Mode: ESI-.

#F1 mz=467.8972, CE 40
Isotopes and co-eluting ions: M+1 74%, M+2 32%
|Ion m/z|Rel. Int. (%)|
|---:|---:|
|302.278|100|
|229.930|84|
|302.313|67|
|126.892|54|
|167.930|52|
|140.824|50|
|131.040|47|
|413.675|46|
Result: Likely inorganic or metal-containing ion. This scan alone may not settle the call. (p = 0.63). tR 97 s.

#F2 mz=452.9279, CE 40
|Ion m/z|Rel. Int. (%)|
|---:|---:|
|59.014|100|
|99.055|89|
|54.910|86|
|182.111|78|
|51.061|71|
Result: Best ion formula, uncertain: C20H9Cl4O4-. This scan alone may not settle the call. Some main peaks are unassigned, so the spectrum may be mixed. tR 98 s.

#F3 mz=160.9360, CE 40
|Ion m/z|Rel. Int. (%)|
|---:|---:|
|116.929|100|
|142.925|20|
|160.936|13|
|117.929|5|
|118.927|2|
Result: Likely inorganic or metal-containing ion. (p = 0.80). tR 98 s.

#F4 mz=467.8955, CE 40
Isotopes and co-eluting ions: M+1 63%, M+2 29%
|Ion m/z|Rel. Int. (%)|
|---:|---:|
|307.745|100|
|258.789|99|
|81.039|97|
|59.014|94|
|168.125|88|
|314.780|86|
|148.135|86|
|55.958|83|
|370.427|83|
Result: Likely inorganic or metal-containing ion. This scan alone may not settle the call. (p = 0.78). tR 98 s.

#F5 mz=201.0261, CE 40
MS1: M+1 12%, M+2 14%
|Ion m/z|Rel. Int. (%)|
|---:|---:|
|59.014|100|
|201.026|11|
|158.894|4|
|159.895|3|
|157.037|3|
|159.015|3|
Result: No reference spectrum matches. Candidate ion formulas, none certain: C5H13O4S2- (score 0.13, explains 54%). tR 98 s.

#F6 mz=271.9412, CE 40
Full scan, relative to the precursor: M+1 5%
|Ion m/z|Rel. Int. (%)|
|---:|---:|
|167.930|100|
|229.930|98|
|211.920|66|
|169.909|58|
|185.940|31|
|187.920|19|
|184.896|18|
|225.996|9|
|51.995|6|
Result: Likely inorganic or metal-containing ion. (p = 0.80). tR 98 s.

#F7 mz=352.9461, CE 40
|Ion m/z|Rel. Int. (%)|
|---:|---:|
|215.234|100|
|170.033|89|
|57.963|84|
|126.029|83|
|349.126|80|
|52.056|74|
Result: Reads as salt cluster ion (C6H12O10PK2-). This scan alone may not settle the call. (p = 0.91). tR 99 s.

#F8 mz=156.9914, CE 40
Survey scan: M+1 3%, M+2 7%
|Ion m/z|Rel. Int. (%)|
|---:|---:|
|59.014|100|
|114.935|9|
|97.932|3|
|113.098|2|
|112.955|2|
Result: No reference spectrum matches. No formula scored well. Neutral losses: H3PO4 to 59.014. tR 99 s.

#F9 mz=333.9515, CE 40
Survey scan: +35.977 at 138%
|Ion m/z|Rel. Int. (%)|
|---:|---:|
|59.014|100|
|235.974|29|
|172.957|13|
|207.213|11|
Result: Reads as salt cluster ion (C6H11NO8PK2-). This scan alone may not settle the call. (p = 0.94). tR 100 s.

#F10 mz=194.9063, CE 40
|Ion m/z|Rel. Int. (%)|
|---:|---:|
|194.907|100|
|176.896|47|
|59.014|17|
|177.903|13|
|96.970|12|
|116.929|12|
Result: Likely inorganic or metal-containing ion. (p = 0.80). tR 101 s.

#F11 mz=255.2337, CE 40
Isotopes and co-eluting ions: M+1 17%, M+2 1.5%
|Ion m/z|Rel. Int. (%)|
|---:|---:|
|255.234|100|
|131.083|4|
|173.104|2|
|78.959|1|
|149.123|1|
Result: Best ion formula, uncertain: C16H31O2-. tR 101 s.

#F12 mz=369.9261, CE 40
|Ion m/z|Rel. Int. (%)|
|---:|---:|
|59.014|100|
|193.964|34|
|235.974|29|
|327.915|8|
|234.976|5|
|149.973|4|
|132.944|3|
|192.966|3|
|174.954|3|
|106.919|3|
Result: Likely inorganic or metal-containing ion. (p = 0.80). tR 102 s.

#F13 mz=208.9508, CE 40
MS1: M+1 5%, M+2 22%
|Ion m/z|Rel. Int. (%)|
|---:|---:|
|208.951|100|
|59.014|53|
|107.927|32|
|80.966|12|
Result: Likely inorganic or metal-containing ion. This scan alone may not settle the call. (p = 0.78). tR 102 s.

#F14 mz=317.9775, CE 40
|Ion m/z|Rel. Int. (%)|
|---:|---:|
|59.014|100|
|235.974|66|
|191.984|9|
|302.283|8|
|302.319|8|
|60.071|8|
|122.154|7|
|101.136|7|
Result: Reads as salt cluster ion (C6H11NO8PNaK-). This scan alone may not settle the call. (p = 0.93). tR 103 s.

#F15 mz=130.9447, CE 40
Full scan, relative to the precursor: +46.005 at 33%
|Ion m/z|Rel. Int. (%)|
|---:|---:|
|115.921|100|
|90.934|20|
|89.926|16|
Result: Likely inorganic or metal-containing ion. This scan alone may not settle the call. (p = 0.78). tR 104 s.

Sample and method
Organism: Mus musculus
MS platform: Thermo Q Exactive HF hybrid Orbitrap
Study design: Metabolomics of the anterior cingulate cortex of two autism mouse models (Shank3b knockout and FMR1 knockout) compared with their wild-type controls. The design has four mice per genotype plus pooled QC runs.
Preparation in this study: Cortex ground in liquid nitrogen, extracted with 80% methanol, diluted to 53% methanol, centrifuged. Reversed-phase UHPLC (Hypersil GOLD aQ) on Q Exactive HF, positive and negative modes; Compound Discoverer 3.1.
Material: anterior cingulate cortex
Genotype: Shank3b knockout
Sample: treatment: KO; chromatography: Reversed phase; Thermo Hypersil GOLD aQ (100 x 2.1mm,1.9um)
Study: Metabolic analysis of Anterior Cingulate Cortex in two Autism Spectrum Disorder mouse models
